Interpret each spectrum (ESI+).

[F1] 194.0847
194.0847 (100, C7H16NO3S+ (precursor)), 72.0815 (65, C4H10N+), 123.0113 (21, C3H7O3S+), 135.0442 (13), 147.0805 (9), 71.0737 (7), 141.0217 (3), 58.0659 (3, C3H8N+), 119.0899 (2), 59.0500 (2), 70.0659 (1), 164.0381 (1), 84.0814 (1), 118.0866 (1), 62.9825 (1), 107.0495 (1), 166.0867 (1), 176.1068 (1)
Annotation: Tentative composition C7H16NO3S+. Estimated probability 0.77. RT = 7.6 min Energy setting: 35.

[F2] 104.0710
86.0606 (100, C4H8NO+), 104.0710 (81, C4H10NO2+ (precursor)), 57.0343 (34, C3H5O+), 58.0659 (11, C3H8N+), 60.0815 (7, C3H10N+), 62.9297 (6)
Annotation: Likely 3-aminoisobutanoic acid, CC(CN)C(=O)O (C4H9NO2, [M+H]+). Estimated probability 0.80. RT = 7.8 min Energy setting: 35.
Structure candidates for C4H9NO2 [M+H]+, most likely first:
- 3-aminoisobutanoic acid, CC(CN)C(=O)O (0.80)
- not listed (0.20)

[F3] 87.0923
70.0659 (100, C4H8N+), 87.0923 (24, C4H11N2+ (precursor)), 53.0394 (3), 58.0660 (3)
Annotation: C4H11N2+; most likely C4H10N2 as [M+H]+. No structure assigned. Estimated probability 0.85. RT = 7.6 min Energy setting: 35.
Structure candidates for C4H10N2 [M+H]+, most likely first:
- 2-methylprop-1-ene-1,1-diamine, CC(C)=C(N)N (0.11)
- 1-imino-2-methylpropan-2-amine, CC(C)(N)C=N (0.04)
- but-3-ene-1,1-diamine, C=CCC(N)N (0.04)
- 2-(methylideneamino)propan-2-amine, C=NC(C)(C)N (0.04)
- pyrrolidin-3-amine, NC1CCNC1 (0.03)
- not listed (0.74)

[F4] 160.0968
160.0970 (100, C7H14NO3+ (precursor)), 98.0969 (9, C6H12N+), 95.0497 (6, C6H7O+), 142.9966 (4), 72.0815 (3, C4H10N+), 105.0450 (2), 100.1125 (1), 62.9824 (1), 142.0856 (1), 53.0394 (1, C4H5+), 59.9603 (1), 81.0494 (1), 74.0764 (1)
Annotation: C7H14NO3+; most likely C7H13NO3 as [M+H]+. No structure assigned. Estimated probability 0.87. RT = 7.5 min Energy setting: 35.
Structure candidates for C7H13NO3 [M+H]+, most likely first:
- Betonicine, C[N+]1(C)CC(O)CC1C(=O)[O-] (0.18)
- 3-hydroxy-1,1-dimethylpyrrolidin-1-ium-2-carboxylate, C[N+]1(C)CCC(O)C1C(=O)[O-] (0.03)
- not listed (0.79)

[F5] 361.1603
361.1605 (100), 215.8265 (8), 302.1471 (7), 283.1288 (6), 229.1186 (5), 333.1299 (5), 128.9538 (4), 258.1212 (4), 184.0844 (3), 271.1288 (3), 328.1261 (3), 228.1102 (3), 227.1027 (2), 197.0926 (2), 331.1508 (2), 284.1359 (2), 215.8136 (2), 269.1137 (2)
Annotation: Tentative composition C15H25N2O8+. RT = 7.4 min Energy setting: 35.

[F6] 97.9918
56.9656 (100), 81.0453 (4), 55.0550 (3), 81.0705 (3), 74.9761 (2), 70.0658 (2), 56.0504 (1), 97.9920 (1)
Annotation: Reads as inorganic or metal-containing ion. Estimated probability 0.80. RT = 7.5 min Energy setting: 35.

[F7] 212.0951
212.0952 (100, C7H18NO4S+ (precursor)), 90.0919 (10, C4H12NO+), 123.0113 (8, C3H7O3S+), 72.0815 (5, C4H10N+), 168.0691 (3, C5H14NO3S+), 109.0764 (3), 168.1497 (1), 59.0500 (1, C3H7O+), 58.0659 (1, C3H8N+), 88.0763 (1, C4H10NO+)
Annotation: Ion formula C7H18NO4S+; adduct and structure open. Class: Organic sulfonic acids and derivatives. Estimated probability 1.00. RT = 7.6 min Energy setting: 35.
Structure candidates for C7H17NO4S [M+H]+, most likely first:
- C[N+](C)(CCO)CCCS(=O)(=O)[O-] (0.30)
- not listed (0.70)

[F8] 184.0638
104.1074 (100, C5H14NO+ choline), 184.0639 (89, C5H14NO4S+ (precursor)), 86.0970 (4, C5H12N+), 137.9711 (3), 155.9816 (2), 60.0816 (2), 119.9606 (2), 101.9503 (1), 98.0970 (1), 160.9870 (1)
Annotation: Likely choline sulfate, C[N+](C)(C)CCOS(=O)(=O)[O-] (C5H13NO4S, [M+H]+). Class: Organic sulfuric acids and derivatives. Estimated probability 0.82. RT = 7.4 min Energy setting: 35.
Structure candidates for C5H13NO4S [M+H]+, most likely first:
- choline sulfate, C[N+](C)(C)CCOS(=O)(=O)[O-] (0.82)
- not listed (0.18)

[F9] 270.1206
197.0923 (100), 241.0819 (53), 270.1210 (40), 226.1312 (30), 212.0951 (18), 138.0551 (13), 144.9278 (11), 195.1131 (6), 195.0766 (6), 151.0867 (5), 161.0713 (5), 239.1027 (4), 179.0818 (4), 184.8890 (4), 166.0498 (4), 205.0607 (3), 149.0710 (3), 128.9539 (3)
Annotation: Neutral losses: CO2 to 226.1312. By mass alone: 138.0551 C7H8NO2+. RT = 7.4 min Energy setting: 35.

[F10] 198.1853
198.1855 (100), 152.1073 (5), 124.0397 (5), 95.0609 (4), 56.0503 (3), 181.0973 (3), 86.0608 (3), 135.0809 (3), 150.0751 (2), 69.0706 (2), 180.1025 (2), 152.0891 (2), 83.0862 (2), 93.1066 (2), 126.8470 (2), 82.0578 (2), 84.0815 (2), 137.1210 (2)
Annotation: Tentative composition C12H24NO+. The spectrum may be mixed. RT = 7.5 min Energy setting: 35.

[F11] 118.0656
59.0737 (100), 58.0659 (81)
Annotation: Ion formula C8H8N+; adduct and structure open. The spectrum may be mixed. RT = 7.6 min Energy setting: 35.

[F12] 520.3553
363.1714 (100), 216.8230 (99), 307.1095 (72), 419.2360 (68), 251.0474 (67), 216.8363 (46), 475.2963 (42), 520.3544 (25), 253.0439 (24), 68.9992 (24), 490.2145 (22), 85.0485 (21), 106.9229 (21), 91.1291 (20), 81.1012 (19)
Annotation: Tentative composition C30H51NO4P+. This scan alone may not settle the call. RT = 7.4 min Energy setting: 35.

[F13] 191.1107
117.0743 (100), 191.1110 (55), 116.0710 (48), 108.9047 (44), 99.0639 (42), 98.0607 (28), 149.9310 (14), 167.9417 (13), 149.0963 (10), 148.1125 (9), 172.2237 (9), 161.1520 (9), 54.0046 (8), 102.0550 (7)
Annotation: Ion formula C8H16NO4+; adduct and structure open. The selected precursor is its M+1 isotope peak. RT = 7.4 min Energy setting: 35.

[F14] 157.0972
157.0973 (100, C7H13N2O2+ (precursor)), 111.0921 (6, C6H11N2+), 115.9645 (1), 133.9748 (1), 95.0496 (1, C6H7O+), 74.9382 (1)
Annotation: C7H13N2O2+; most likely C7H12N2O2 as [M+H]+. No structure assigned. Estimated probability 0.84. RT = 7.6 min Energy setting: 35.
Structure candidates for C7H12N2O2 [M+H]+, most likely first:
- 2-ethyl-1,4,5,6-tetrahydropyrimidine-6-carboxylic acid, CCC1=NCCC(C(=O)O)N1 (0.09)
- 4-Homoectoine, CC1=NCCCC(C(=O)O)N1 (0.07)
- 2-(3,4-dihydro-2H-pyrrol-5-ylamino)propanoic acid, CC(NC1=NCCC1)C(=O)O (0.05)
- not listed (0.79)

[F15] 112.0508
112.0509 (100, C4H6N3O+ (precursor)), 95.0245 (7, C4H3N2O+), 69.0455 (3, C3H5N2+), 95.0609 (1), 94.0404 (1, C4H4N3+), 97.0765 (1)
Annotation: Likely Cytosine, N=c1ccnc(O)[nH]1 (C4H5N3O, [M+H]+). Class: Diazines. Estimated probability 0.75. RT = 7.6 min Energy setting: 35.
Structure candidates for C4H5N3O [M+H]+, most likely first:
- Cytosine, N=c1ccnc(O)[nH]1 (0.75)
- not listed (0.25)

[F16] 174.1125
118.0866 (100, C5H12NO2+), 158.0963 (13), 100.1127 (8, C6H14N+), 159.0807 (7), 144.1015 (6, C7H14NO2+), 149.0237 (6), 140.0422 (6), 158.0810 (5, C7H12NO3+), 58.0658 (5, C3H8N+), 121.0019 (5), 133.0968 (5), 51.9157 (5), 64.9460 (4)
Annotation: C8H16NO3+; most likely C8H15NO3 as [M+H]+. No structure assigned. Class: Carboxylic acids and derivatives. Estimated probability 0.78. RT = 7.6 min Energy setting: 35.

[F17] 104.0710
86.0607 (100, C4H8NO+), 104.0711 (73, C4H10NO2+ (precursor)), 57.0343 (26, C3H5O+), 58.0659 (9, C3H8N+), 62.9298 (8), 60.0816 (5, C3H10N+), 66.0313 (3), 77.9676 (3), 66.0598 (3)
Annotation: Likely 3-aminoisobutanoic acid, CC(CN)C(=O)O (C4H9NO2, [M+H]+). Estimated probability 0.79. RT = 7.4 min Energy setting: 35.
Structure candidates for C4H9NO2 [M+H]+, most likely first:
- 3-aminoisobutanoic acid, CC(CN)C(=O)O (0.79)
- not listed (0.21)

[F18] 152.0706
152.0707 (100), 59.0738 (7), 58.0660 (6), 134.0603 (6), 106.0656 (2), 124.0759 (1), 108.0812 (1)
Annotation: C8H10NO2+; most likely C8H9NO2 as [M+H]+. No structure assigned. RT = 7.7 min Energy setting: 35.

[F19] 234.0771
234.0773 (100, C7H17NNaO4S+ (precursor)), 144.9931 (73, C3H6NaO3S+), 112.0737 (17, C4H11NNaO+), 187.8829 (5), 210.8992 (5), 163.0037 (4, C3H8NaO4S+), 215.1680 (4), 215.1545 (4), 186.0198 (4), 128.9538 (4), 178.1230 (3), 160.0348 (2), 218.1542 (1), 57.0706 (1), 56.0794 (1), 141.8951 (1), 62.9823 (1), 56.9709 (1)
Annotation: [M+Na]+ of C7H17NO4S; best candidate, uncertain: C[N+](C)(CCO)CCCS(=O)(=O)[O-]. Class: Organic sulfonic acids and derivatives. Estimated probability 0.54. RT = 7.7 min Energy setting: 35.
Structure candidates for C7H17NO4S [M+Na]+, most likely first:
- C[N+](C)(CCO)CCCS(=O)(=O)[O-] (0.54)
- not listed (0.46)

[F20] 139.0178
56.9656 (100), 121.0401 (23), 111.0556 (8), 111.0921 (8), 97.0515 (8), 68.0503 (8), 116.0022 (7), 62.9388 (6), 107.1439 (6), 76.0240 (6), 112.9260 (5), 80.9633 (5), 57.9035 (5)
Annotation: Reads as calcium adduct ion (CaC4H7N2O+). This scan alone may not settle the call. Estimated probability 0.90. RT = 7.5 min Energy setting: 35.

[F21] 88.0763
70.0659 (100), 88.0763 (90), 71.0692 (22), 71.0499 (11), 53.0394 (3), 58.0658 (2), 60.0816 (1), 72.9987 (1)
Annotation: Neutral losses: NH3 to 71.0499, H2O to 70.0659. RT = 7.6 min Energy setting: 35.

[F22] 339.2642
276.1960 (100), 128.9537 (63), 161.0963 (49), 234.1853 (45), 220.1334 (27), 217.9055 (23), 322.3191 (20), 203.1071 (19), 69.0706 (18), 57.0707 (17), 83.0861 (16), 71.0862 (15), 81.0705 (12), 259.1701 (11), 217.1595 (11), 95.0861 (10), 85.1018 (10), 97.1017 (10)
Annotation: By mass alone: 161.0963 C11H13O+, 97.1017 C7H13+, 95.0861 C7H11+, 85.1018 C6H13+, 83.0861 C6H11+, 81.0705 C6H9+, 71.0862 C5H11+. RT = 7.7 min Energy setting: 35.

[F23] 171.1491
125.1076 (100, C7H13N2+), 171.1492 (10, C9H19N2O+ (precursor)), 89.0716 (6, C3H9N2O+), 154.0864 (5), 72.0452 (4, C3H6NO+), 108.0811 (2), 142.0865 (2), 83.0862 (1), 126.0914 (1), 153.1022 (1)
Annotation: Tentative composition C9H19N2O+. This spectrum alone may not be enough to confirm it. Estimated probability 0.74. The spectrum may be mixed. RT = 7.8 min Energy setting: 35.

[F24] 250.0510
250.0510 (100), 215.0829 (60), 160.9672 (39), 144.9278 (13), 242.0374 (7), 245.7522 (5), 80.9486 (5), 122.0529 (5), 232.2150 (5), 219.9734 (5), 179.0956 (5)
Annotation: Ion formula C7H17KNO4S+; adduct and structure open. Another ion of the same compound would help confirm this. RT = 7.7 min Energy setting: 35.

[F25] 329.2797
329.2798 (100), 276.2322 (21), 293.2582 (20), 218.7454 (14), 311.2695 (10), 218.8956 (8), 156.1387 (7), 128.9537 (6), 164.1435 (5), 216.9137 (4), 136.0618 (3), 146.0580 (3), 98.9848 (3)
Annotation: Neutral losses: H2O to 311.2695. By mass alone: 156.1387 C9H18NO+. RT = 7.7 min Energy setting: 35.

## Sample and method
Mass spectrometer: Q Exactive
Latitude and longitude as deposited: 48.15 N, 123.01 W
Treatment: 13C7,15N-labelled homarine
Setting: Puget Sound seawater, 8 m depth, summer
Material: marine particulate matter on filter
Dose: 90 nM
Time: 12 hours
Method: HILIC positive mode DDA
Title: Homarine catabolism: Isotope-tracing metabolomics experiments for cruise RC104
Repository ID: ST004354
